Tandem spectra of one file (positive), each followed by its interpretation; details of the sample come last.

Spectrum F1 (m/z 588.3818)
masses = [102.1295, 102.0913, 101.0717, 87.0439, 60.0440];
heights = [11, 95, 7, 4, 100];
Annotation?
By mass alone: 101.0717 C4H9N2O+, 60.0440 C2H6NO+. No confident formula. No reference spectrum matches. tR 9.6 min.

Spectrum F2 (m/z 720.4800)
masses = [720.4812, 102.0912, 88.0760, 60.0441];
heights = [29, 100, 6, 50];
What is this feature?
By mass alone: 88.0760 C4H10NO+, 60.0441 C2H6NO+. Formula candidates: C37H71NO10P+ (96% of fragment height). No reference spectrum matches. tR 9.4 min.

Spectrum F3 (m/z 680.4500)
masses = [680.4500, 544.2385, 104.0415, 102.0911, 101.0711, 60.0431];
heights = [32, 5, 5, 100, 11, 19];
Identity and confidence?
By mass alone: 101.0711 C4H9N2O+, 60.0431 C2H6NO+. No confident formula. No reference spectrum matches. tR 9.3 min.

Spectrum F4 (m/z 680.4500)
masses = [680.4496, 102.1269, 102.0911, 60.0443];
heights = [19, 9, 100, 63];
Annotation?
Tentatively the lipid PS 28:0 (C34H66NO10P, [M+H]+). This scan alone may not settle the call. tR 9.5 min.
Peaks:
- 60.0443: C2H6NO+
- 102.0911: C5H12NO+
- 102.1269: C6H16N+
- 680.4496: C34H67NO10P+ precursor

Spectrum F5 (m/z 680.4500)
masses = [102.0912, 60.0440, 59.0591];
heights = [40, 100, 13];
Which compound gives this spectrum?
Tentatively the lipid PS 28:0 (C34H66NO10P, [M+H]+). This scan alone may not settle the call. tR 9.4 min.
Peaks:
- 60.0440: C2H6NO+
- 102.0912: C5H12NO+

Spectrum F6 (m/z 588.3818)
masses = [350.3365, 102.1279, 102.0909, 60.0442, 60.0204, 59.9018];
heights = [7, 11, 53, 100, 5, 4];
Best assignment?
By mass alone: 102.1279 C6H16N+, 60.0442 C2H6NO+. No confident formula. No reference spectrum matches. tR 9.4 min.

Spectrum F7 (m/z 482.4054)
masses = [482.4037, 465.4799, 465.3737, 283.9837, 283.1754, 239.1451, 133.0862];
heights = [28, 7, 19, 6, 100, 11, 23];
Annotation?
The ion is C25H56NO7+. This scan alone may not settle the call. tR 9.5 min.
Candidates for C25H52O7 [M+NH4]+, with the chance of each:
- CCCCCCCCCCCCCOCCOCCOCCOCCOCCOCCO, p=0.17
- CCCCCCCCCCCC(C)OCCOCCOCCOCCOCCOCCO (in silico), p=0.06
- other, p=0.77
Peaks:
- 283.1754: C12H27O7+
- 465.3737: C25H53O7+ (loss of NH3)
- 482.4037: C25H56NO7+ precursor

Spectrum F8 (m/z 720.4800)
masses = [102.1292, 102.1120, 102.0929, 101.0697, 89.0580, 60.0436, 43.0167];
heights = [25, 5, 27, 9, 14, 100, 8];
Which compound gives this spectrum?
By mass alone: 101.0697 C4H9N2O+, 60.0436 C2H6NO+, 43.0167 C2H3O+. No confident formula. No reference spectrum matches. tR 9.4 min.

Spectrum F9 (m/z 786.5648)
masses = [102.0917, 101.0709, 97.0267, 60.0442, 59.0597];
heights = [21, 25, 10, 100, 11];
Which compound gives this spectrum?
By mass alone: 102.0917 C5H12NO+, 101.0709 C4H9N2O+, 60.0442 C2H6NO+, 59.0597 C2H7N2+. No confident formula. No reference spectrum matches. tR 9.4 min.

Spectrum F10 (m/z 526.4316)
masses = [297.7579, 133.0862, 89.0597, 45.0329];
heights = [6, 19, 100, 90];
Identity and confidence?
Ion C27H60NO8+, likely [M+NH4]+ of C27H56O8; structure open. Likely class: Organooxygen compounds. tR 9.4 min.
Candidates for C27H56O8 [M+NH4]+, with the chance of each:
- CCCCCCCCCCCCCOCCOCCOCCOCCOCCOCCOCCO, p=0.21
- other, p=0.79
Peaks:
- 45.0329: C2H5O+

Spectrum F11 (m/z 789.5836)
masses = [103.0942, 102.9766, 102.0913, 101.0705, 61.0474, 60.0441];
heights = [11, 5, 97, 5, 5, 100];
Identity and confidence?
By mass alone: 101.0705 C4H9N2O+, 60.0441 C2H6NO+. No confident formula. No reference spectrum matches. tR 9.6 min.

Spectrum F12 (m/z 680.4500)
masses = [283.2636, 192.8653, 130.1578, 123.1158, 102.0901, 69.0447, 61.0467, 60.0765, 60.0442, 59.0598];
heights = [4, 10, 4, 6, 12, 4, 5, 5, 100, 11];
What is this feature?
Tentatively the lipid PS 28:0 (C34H66NO10P, [M+H]+). This scan alone may not settle the call. tR 9.4 min.
Peaks:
- 60.0442: C2H6NO+
- 102.0901: C5H12NO+
- 123.1158: C9H15+
- 130.1578: C8H20N+
- 283.2636: C18H35O2+

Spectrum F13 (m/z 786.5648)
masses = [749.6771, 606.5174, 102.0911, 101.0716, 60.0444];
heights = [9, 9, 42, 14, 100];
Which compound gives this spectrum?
By mass alone: 101.0716 C4H9N2O+, 60.0444 C2H6NO+. No confident formula. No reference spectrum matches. tR 9.5 min.

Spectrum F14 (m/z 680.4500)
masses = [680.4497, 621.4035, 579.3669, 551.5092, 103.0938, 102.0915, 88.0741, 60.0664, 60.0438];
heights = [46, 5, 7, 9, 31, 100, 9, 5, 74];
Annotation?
Tentatively the lipid PS 28:0 (C34H66NO10P, [M+H]+). This scan alone may not settle the call. tR 9.5 min.
Peaks:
- 60.0438: C2H6NO+
- 102.0915: C5H12NO+
- 680.4497: C34H67NO10P+ precursor

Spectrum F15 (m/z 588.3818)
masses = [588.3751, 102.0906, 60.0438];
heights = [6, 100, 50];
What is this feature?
By mass alone: 60.0438 C2H6NO+. Formula candidates: C34H55NO5P+ (94% of fragment height). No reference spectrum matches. tR 9.4 min.

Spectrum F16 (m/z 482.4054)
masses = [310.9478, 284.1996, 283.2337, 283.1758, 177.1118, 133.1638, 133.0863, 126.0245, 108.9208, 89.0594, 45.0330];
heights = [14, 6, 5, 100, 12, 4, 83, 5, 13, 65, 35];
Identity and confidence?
Ion C25H56NO7+, likely [M+NH4]+ of C25H52O7; structure open. Likely class: Organooxygen compounds. tR 9.5 min.
Candidates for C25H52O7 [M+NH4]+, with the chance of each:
- CCCCCCCCCCCCCOCCOCCOCCOCCOCCOCCO, p=0.12
- CCCCCCCCCCCC(C)OCCOCCOCCOCCOCCOCCO (in silico), p=0.07
- other, p=0.81
Peaks:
- 45.0330: C2H5O+
- 283.1758: C12H27O7+

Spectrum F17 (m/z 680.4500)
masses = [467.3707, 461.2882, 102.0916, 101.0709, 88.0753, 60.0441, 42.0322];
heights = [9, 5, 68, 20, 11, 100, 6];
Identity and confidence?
By mass alone: 102.0916 C5H12NO+, 101.0709 C4H9N2O+, 88.0753 C4H10NO+, 60.0441 C2H6NO+. No confident formula. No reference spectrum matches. tR 9.3 min.

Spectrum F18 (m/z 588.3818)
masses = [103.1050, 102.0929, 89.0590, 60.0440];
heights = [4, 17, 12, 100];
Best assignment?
By mass alone: 89.0590 C4H9O2+, 60.0440 C2H6NO+. No confident formula. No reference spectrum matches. tR 9.5 min.

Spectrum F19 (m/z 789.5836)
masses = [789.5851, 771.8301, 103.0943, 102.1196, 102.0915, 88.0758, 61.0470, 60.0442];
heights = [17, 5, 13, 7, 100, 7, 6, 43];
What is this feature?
By mass alone: 102.0915 C5H12NO+, 88.0758 C4H10NO+, 60.0442 C2H6NO+. No confident formula. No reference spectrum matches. tR 9.3 min.

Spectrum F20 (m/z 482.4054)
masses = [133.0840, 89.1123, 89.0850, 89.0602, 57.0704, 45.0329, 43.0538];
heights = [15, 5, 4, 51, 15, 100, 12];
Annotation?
Ion formula probably C25H56NO7+. tR 9.5 min.
Candidates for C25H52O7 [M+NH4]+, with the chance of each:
- CCCCCCCCCCCCCOCCOCCOCCOCCOCCOCCO, p=0.48
- other, p=0.52
Peaks:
- 43.0538: C3H7+
- 45.0329: C2H5O+
- 57.0704: C4H9+

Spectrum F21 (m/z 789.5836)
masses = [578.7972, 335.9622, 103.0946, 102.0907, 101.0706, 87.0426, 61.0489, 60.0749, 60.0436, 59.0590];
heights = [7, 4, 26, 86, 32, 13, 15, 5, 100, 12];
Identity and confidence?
By mass alone: 101.0706 C4H9N2O+, 87.0426 C4H7O2+, 60.0436 C2H6NO+. No confident formula. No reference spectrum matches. tR 9.4 min.

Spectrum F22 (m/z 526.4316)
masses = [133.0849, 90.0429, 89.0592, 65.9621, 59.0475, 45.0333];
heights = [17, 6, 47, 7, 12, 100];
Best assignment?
Ion C27H60NO8+, likely [M+NH4]+ of C27H56O8; structure open. tR 9.5 min.
Candidates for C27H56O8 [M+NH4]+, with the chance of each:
- CCCCCCCCCCCCCOCCOCCOCCOCCOCCOCCOCCO, p=0.21
- other, p=0.79
Peaks:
- 45.0333: C2H5O+

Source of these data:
Source: Thapsia garganica
Preparation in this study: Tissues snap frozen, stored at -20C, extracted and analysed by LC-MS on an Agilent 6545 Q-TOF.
Project: Thapsia Chemical Defense
